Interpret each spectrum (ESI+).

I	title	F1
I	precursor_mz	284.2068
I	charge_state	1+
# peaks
#1 89.0602	586 C4H9O2+ (C8H21NO4 lost)
#2 90.0636	30
#3 133.0860	513
#4 134.0893	47
#5 151.0965	55 C6H15O4+ (C6H15NO2 lost)
#6 177.1122	86
#7 195.1227	41 C8H19O5+ (C4H11NO lost)
#8 239.1488	1000 C10H23O6+ (C2H7N lost)
#9 240.1523	147
#10 284.2071	28 C12H30NO6+ precursor
-> [M+NH4]+ of C12H26O6; best candidate, uncertain: 3,6,9,12,15-Pentaoxaheptadecan-1-ol, CCOCCOCCOCCOCCOCCO. Class: Organooxygen compounds. Confidence 0.55. Retention time: 0.7 min.
Candidates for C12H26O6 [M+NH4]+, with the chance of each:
- 3,6,9,12,15-Pentaoxaheptadecan-1-ol, CCOCCOCCOCCOCCOCCO: 55%
- not listed: 45%

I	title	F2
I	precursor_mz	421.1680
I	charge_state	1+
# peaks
#1 123.0442	234 C7H7O2+
#2 139.0390	439 C7H7O3+
#3 147.0441	56 C9H7O2+
#4 151.0409	31
#5 151.0772	12
#6 163.0402	10
#7 165.0546	96 C9H9O3+
#8 179.0718	11
#9 207.0653	28 C11H11O4+
#10 243.1256	15
#11 259.1191	21 C12H19O6+ (C4H11NaO5 lost)
#12 273.0797	14
#13 291.0864	171
#14 303.0922	17
#15 347.0953	34 C12H20NaO10+ (C4H10O lost)
#16 421.1677	1000 C16H30NaO11+ precursor
-> [M+Na]+ of C16H30O11; a weak lead is CCCCOC1OC(CO)C(OC2OC(CO)C(O)C(O)C2O)C(O)C1O or something close to it. This ion alone may not settle the call. Confidence 0.52. Retention time: 1.4 min.

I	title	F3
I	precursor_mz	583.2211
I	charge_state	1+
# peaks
#1 93.9665	12
#2 123.0443	210 C7H7O2+
#3 139.0389	399 C7H7O3+
#4 147.0455	40
#5 151.0403	25
#6 165.0550	93 C9H9O3+
#7 225.1125	14
#8 259.1176	12
#9 291.0858	207 C15H15O6+
#10 335.4159	15
#11 347.1009	65
#12 355.7903	13
#13 383.1328	120
#14 421.1688	141 C16H30NaO11+ (C6H10O5 lost)
#15 422.1714	17
#16 475.2101	13
#17 509.1513	24
#18 583.2204	1000 C22H40NaO16+ precursor
-> Ion C22H40NaO16+, likely [M+Na]+ of C22H40O16; structure open. This ion alone may not settle the call. Confidence 0.88. Retention time: 1.5 min.

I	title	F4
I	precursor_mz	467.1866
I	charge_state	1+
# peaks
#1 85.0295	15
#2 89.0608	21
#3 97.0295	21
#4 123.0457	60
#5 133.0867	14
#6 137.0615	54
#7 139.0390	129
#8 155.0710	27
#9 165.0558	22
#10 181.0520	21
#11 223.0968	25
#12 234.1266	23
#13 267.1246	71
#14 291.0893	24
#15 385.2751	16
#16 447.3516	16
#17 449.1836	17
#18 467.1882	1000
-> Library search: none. No formula scored well. By mass alone: 155.0710 C8H11O3+, 139.0390 C7H7O3+. Retention time: 1.6 min.

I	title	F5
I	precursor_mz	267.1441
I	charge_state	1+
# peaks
#1 87.0446	48 C4H7O2+ (C7H16O5 lost)
#2 89.0602	1000 C4H9O2+ (C7H14O5 lost)
#3 90.0635	49
#4 95.0496	51 C6H7O+ (C5H16O6 lost)
#5 99.0445	76 C5H7O2+ (C6H16O5 lost)
#6 107.0707	46 C4H11O3+ (C7H12O4 lost)
#7 109.0650	49 C7H9O+ (C4H14O6 lost)
#8 125.0599	59 C7H9O2+ (C4H14O5 lost)
#9 133.0860	551
#10 151.0963	52 C6H15O4+ (C5H8O3 lost)
#11 153.0548	83 C8H9O3+ (C3H14O4 lost)
#12 177.1122	66
#13 185.0810	109 C9H13O4+ (C2H10O3 lost)
#14 191.1062	51
#15 209.1171	143
#16 239.1488	204 C10H23O6+ (CO lost)
#17 249.1481	64
#18 251.1261	81
-> Ion C11H23O7+, likely [M+H]+ of C11H22O7; structure open. Confidence 0.88. Retention time: 1.7 min.
Candidates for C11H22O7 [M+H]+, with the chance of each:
- O=COCCOCCOCCOCCOCCO (in silico): 20%
- not listed: 80%

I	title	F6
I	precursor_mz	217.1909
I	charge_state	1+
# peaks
#1 86.0606	25
#2 99.0808	23
#3 156.1382	1000 C9H18NO+ (C2H7NO lost)
#4 157.1417	118
#5 183.1016	33
#6 198.1487	50
#7 199.1520	27
#8 217.1909	102 C11H25N2O2+ precursor
-> Ion C11H25N2O2+, likely [M+H]+ of C11H24N2O2; structure open. Confidence 0.88. Retention time: 1.9 min.

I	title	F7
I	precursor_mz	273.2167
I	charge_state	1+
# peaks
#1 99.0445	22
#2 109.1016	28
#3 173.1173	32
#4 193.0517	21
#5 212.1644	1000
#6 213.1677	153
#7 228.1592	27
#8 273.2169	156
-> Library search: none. Tentative formulas, best first: C14H29N2O3+ (63% of fragment height). Retention time: 2.0 min.

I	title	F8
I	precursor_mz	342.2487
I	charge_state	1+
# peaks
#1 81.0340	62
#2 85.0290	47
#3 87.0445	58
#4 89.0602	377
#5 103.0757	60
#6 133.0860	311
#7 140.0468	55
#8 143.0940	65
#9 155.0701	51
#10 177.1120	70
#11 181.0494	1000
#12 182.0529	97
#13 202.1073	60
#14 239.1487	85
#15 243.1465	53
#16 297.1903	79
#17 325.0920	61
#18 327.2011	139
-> Ion C15H36NO7+, likely [M+NH4]+ of C15H32O7; structure open. Retention time: 2.1 min.

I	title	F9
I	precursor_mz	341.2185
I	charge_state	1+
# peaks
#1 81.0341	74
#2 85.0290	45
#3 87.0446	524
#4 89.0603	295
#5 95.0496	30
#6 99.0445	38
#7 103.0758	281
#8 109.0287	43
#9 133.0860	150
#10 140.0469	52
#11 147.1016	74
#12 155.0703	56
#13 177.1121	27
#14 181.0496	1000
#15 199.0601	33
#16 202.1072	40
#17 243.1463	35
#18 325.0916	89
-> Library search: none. No formula scored well. By mass alone: 147.1016 C7H15O3+, 103.0758 C5H11O2+, 89.0603 C4H9O2+, 87.0446 C4H7O2+, 81.0341 C5H5O+. Possible markers: 89.0603 (polyethylene glycol unit). Retention time: 2.2 min.

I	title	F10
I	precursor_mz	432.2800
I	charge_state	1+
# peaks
#1 85.0290	318 C4H5O2+
#2 87.0446	287 C4H7O2+
#3 89.0602	1000 C4H9O2+
#4 90.0634	54
#5 97.0289	344 C5H5O2+
#6 115.0393	608 C5H7O3+
#7 127.0391	142 C6H7O3+
#8 133.0496	501 C5H9O4+
#9 133.0860	708
#10 134.0892	60
#11 145.0495	249 C6H9O4+
#12 150.0761	85 C5H12NO4+
#13 151.0390	117 C8H7O3+
#14 163.0603	56 C6H11O5+
#15 177.1122	234
#16 303.0861	207
#17 415.2534	209 C18H39O10+ (NH3 lost)
#18 416.2575	54
-> [M+NH4]+ of C18H38O10; best candidate, uncertain: Nonaethylene glycol, OCCOCCOCCOCCOCCOCCOCCOCCOCCO. Class: Organooxygen compounds. Confidence 0.69. Retention time: 2.3 min.
Candidates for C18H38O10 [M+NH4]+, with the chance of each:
- Nonaethylene glycol, OCCOCCOCCOCCOCCOCCOCCOCCOCCO: 69%
- not listed: 31%

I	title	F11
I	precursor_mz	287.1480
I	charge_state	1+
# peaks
#1 99.0445	108 C5H7O2+ (C9H16O4 lost)
#2 107.0495	291 C7H7O+ (C7H16O5 lost)
#3 135.0805	187 C9H11O+ (C5H12O5 lost)
#4 163.0753	514
#5 164.0790	66
#6 167.0702	1000 C9H11O3+ (C5H12O3 lost)
#7 168.0734	116
#8 193.0857	59 C11H13O3+ (C3H10O3 lost)
#9 195.1015	418 C11H15O3+ (C3H8O3 lost)
#10 196.1050	65
#11 199.1326	116 C11H19O3+ (C3H4O3 lost)
#12 207.1378	107 C13H19O2+ (CH4O4 lost)
#13 211.0965	84 C11H15O4+ (C3H8O2 lost)
#14 213.1120	418 C11H17O4+ (C3H6O2 lost)
#15 214.1157	60
#16 228.1597	54
#17 231.0530	48
#18 287.1455	50
-> Ion C14H23O6+, likely [M+H]+ of C14H22O6; structure open. Confidence 0.85. Retention time: 2.3 min.
Candidates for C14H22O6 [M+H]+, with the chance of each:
- COc1cc(CCCO)cc(OC)c1OC(CO)CO: 14%
- not listed: 86%

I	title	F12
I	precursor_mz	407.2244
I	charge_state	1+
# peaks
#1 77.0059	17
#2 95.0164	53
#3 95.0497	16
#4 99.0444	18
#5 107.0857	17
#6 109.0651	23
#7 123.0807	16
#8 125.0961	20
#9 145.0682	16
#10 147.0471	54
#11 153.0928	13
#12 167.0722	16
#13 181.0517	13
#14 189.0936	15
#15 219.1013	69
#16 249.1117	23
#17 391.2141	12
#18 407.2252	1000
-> Ion formula C17H36NaO9+; adduct and structure open. This ion alone may not settle the call. Retention time: 2.4 min.

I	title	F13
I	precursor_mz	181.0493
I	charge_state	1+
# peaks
#1 85.0290	60 C4H5O2+ (C5H4O2 lost)
#2 93.0703	41 C7H9+ (C2O4 lost)
#3 95.0496	153 C6H7O+ (C3H2O3 lost)
#4 97.0652	47 C6H9O+ (C3O3 lost)
#5 99.0445	48 C5H7O2+ (C4H2O2 lost)
#6 110.0366	43 C6H6O2+•
#7 111.0446	36 C6H7O2+ (C3H2O2 lost)
#8 121.1013	64
#9 123.0442	175 C7H7O2+ (C2H2O2 lost)
#10 123.0806	47
#11 125.0598	55 C7H9O2+ (C2O2 lost)
#12 135.0806	41
#13 137.0597	34 C8H9O2+ (CO2 lost)
#14 140.0468	41 C7H8O3+•
#15 155.0702	57
#16 163.0753	31
#17 171.0651	181
#18 181.0495	1000 C9H9O4+ precursor
-> Ion formula C9H9O4+; adduct and structure open. Possibly formed in the source. Confidence 1.00. Retention time: 2.4 min.

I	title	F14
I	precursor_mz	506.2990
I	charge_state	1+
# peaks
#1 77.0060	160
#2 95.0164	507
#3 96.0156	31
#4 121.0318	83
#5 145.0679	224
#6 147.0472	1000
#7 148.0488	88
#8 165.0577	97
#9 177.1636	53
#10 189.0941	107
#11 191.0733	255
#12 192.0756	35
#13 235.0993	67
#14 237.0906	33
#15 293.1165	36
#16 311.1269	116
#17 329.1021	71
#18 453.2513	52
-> Tentative composition C21H46NO12+. The selected precursor is its M+2 isotope peak. Retention time: 2.5 min.

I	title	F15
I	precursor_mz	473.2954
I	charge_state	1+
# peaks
#1 87.0446	180 C4H7O2+
#2 89.0602	1000 C4H9O2+
#3 90.0635	42
#4 103.0394	44 C4H7O3+
#5 103.0757	963 C5H11O2+
#6 104.0790	58
#7 107.0708	23
#8 117.0913	30
#9 131.0703	36
#10 133.0860	591
#11 134.0893	48
#12 147.1015	268 C7H15O3+
#13 148.1048	27
#14 151.0389	29
#15 177.1121	124
#16 181.0495	36
#17 311.1463	67
#18 447.3457	29
-> [M+H]+ of C21H44O11; best candidate, uncertain: COCCOCCOCCOCCOCCOCCOCCOCCOCCOCCO. Class: Organooxygen compounds. Confidence 0.61. Retention time: 2.5 min.
Candidates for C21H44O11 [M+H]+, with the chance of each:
- COCCOCCOCCOCCOCCOCCOCCOCCOCCOCCO: 61%
- not listed: 39%

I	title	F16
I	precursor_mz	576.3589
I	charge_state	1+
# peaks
#1 87.0446	101 C4H7O2+
#2 89.0602	1000 C4H9O2+
#3 90.0636	40
#4 103.0757	66 C5H11O2+
#5 117.0549	51 C5H9O3+
#6 131.0705	49 C6H11O3+
#7 133.0860	850
#8 134.0894	58
#9 137.0597	123 C8H9O2+
#10 161.0809	38
#11 177.1121	316
#12 205.1069	196 C9H17O5+
#13 221.1381	58 C10H21O5+
#14 234.0864	53
#15 249.1319	40
#16 503.3063	101 C22H47O12+ (C3H7NO lost)
#17 531.3012	93 C23H47O13+ (C2H7N lost)
#18 576.3589	354 C25H54NO13+ precursor
-> Ion C25H54NO13+, likely [M+NH4]+ of C25H50O13; structure open. Confidence 0.87. Retention time: 2.6 min.
Candidates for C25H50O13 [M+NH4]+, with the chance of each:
- COCCOCCOCCOCCOCCOCCOCCOCCOCCOCCOCCC(=O)OC: 5%
- OCCOCCOCCOCCOCCOCCOCCOCCOCCOCCOCCOCC1CO1: 5%
- CCOC(=O)CCOCCOCCOCCOCCOCCOCCOCCOCCOCCOCCO: 5%
- COCCOCCOCCOCCOCCOCCOCCOCCOCCOCCOCCOC(C)=O: 3%
- not listed: 82%

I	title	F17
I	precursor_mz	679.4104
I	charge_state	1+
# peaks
#1 87.0446	172 C4H7O2+
#2 89.0602	1000 C4H9O2+ (*CCOCCO)
#3 90.0634	42
#4 107.0707	23
#5 117.0911	20
#6 131.0704	49 C6H11O3+
#7 133.0860	590
#8 134.0893	41
#9 137.0596	28
#10 175.0963	22
#11 177.1120	128
-> [M+H]+ of C30H62O16, probably HO-PEG15-OH, OCCOCCOCCOCCOCCOCCOCCOCCOCCOCCOCCOCCOCCOCCOCCO. Class: Organooxygen compounds. Confidence 0.86. Retention time: 2.7 min.
Candidates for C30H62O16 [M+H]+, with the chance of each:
- HO-PEG15-OH, OCCOCCOCCOCCOCCOCCOCCOCCOCCOCCOCCOCCOCCOCCOCCO: 86%
- not listed: 14%

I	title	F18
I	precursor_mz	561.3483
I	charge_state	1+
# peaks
#1 87.0446	156 C4H7O2+
#2 89.0602	1000 C4H9O2+
#3 90.0635	49
#4 103.0393	41 C4H7O3+
#5 103.0757	923 C5H11O2+
#6 104.0790	57
#7 117.0910	48 C6H13O2+
#8 131.0703	41 C6H11O3+
#9 133.0859	559
#10 134.0893	43
#11 139.0389	33
#12 147.1015	270 C7H15O3+
#13 177.1120	129
#14 245.0691	87
#15 263.0800	54
#16 301.0954	221
#17 319.1059	110
#18 447.3453	30
-> [M+H]+ of C25H52O13; best candidate, uncertain: COCCOCCOCCOCCOCCOCCOCCOCCOCCOCCOCCOCCO. Class: Organooxygen compounds. Confidence 0.62. Retention time: 2.7 min.
Candidates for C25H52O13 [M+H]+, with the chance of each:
- COCCOCCOCCOCCOCCOCCOCCOCCOCCOCCOCCOCCO: 62%
- not listed: 38%

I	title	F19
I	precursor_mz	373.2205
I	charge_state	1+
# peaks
#1 95.0860	173 C7H11+
#2 107.0858	113 C8H11+
#3 109.1015	731 C8H13+
#4 119.0857	370 C9H11+
#5 121.1013	107 C9H13+
#6 123.0805	98 C8H11O+
#7 133.1012	186
#8 135.1169	1000 C10H15+
#9 136.1201	126
#10 137.0961	135 C9H13O+
#11 151.1481	90 C11H19+
#12 175.1481	502 C13H19+ (C6H14O7 lost)
#13 177.0909	494 C11H13O2+ (C8H20O5 lost)
#14 193.0859	262 C11H13O3+ (C8H20O4 lost)
#15 193.1587	627 C13H21O+ (C6H12O6 lost)
#16 194.1620	123
#17 211.1691	480 C13H23O2+ (C6H10O5 lost)
#18 212.1724	92
-> Ion C19H33O7+, likely [M+H]+ of C19H32O7; structure open. Confidence 0.96. Retention time: 2.7 min.
Candidates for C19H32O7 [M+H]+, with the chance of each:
- CC1=CC(=O)CC(C)(C)C1CCC(C)OC1OC(CO)C(O)C(O)C1O: 12%
- not listed: 88%

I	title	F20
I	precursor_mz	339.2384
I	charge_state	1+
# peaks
#1 83.0861	79 C6H11+
#2 87.0446	67 C4H7O2+
#3 89.0602	1000 C4H9O2+
#4 90.0635	49
#5 95.0496	32
#6 99.0445	54 C5H7O2+
#7 109.0650	33
#8 111.0807	38
#9 114.0916	30
#10 123.0806	34
#11 133.0860	206
#12 135.0803	26
#13 137.0597	27
#14 147.1016	135 C7H15O3+ (C9H20O4 lost)
#15 153.0910	47 C9H13O2+ (C7H22O5 lost)
#16 177.1143	48
#17 205.1460	26
#18 239.1487	112 C10H23O6+ (C6H12O lost)
-> Tentative composition C16H35O7+. This ion alone may not settle the call. Confidence 0.60. Retention time: 2.8 min.

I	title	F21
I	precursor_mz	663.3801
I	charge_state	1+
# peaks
#1 87.0446	163 C4H7O2+
#2 89.0602	1000 C4H9O2+
#3 90.0636	41
#4 117.0549	53 C5H9O3+
#5 117.0913	36
#6 131.0704	51 C6H11O3+
#7 133.0860	621
#8 134.0893	37
#9 161.0811	21
#10 175.0965	28
#11 177.1121	141
#12 181.0494	54 C9H9O4+
#13 205.1070	102 C9H17O5+
#14 447.3471	26
-> Tentative composition C29H59O16+. This ion alone may not settle the call. Confidence 0.82. Retention time: 2.8 min.

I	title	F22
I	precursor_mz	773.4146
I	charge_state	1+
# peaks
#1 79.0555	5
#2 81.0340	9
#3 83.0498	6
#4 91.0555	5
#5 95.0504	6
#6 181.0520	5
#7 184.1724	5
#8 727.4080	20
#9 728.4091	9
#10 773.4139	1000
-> Tentative composition C33H66NaO18+. This ion alone may not settle the call. Retention time: 2.9 min.

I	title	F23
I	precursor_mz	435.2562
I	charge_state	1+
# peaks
#1 89.0603	95 C4H9O2+
#2 95.0497	37 C6H7O+
#3 99.0447	33 C5H7O2+
#4 107.0496	42 C7H7O+
#5 109.0652	33 C7H9O+
#6 123.0809	32 C8H11O+
#7 125.0963	31 C8H13O+
#8 133.0860	60
#9 139.0754	32 C8H11O2+
#10 147.0474	30
#11 167.0703	162 C9H11O3+
#12 181.0496	353 C9H9O4+
#13 182.0530	34
#14 233.0806	124
#15 283.0256	30
#16 341.1062	29
#17 417.1530	48
#18 435.2568	1000 C19H40NaO9+ precursor
-> Ion C19H40NaO9+, likely [M+Na]+ of C19H40O9; structure open. Class: Organooxygen compounds. This ion alone may not settle the call. Confidence 0.90. Retention time: 3.0 min.

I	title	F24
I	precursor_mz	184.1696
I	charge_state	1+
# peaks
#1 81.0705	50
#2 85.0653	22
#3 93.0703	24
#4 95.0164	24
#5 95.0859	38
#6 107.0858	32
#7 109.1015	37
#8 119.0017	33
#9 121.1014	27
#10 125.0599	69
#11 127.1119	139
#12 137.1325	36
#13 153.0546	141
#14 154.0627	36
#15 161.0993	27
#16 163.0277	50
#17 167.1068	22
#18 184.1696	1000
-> Tentative composition C11H22NO+. Retention time: 3.0 min.

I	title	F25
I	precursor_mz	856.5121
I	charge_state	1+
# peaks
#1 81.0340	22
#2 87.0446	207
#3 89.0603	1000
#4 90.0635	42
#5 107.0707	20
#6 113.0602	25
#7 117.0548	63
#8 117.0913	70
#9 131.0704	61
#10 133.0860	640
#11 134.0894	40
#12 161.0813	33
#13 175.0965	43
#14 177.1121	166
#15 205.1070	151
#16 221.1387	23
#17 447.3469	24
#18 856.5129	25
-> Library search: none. No formula scored well. By mass alone: 131.0704 C6H11O3+, 117.0913 C6H13O2+, 117.0548 C5H9O3+, 89.0603 C4H9O2+, 87.0446 C4H7O2+. Possible markers: 89.0603 (polyethylene glycol unit). Retention time: 3.0 min.

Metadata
Source given for the study: environmental samples
Acquired on: Q-Exactive
Preparation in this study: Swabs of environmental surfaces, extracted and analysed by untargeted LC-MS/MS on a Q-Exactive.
Material: environmental swab
Setting: human habitat
Project: MS Human Habitat Group 2
Keywords: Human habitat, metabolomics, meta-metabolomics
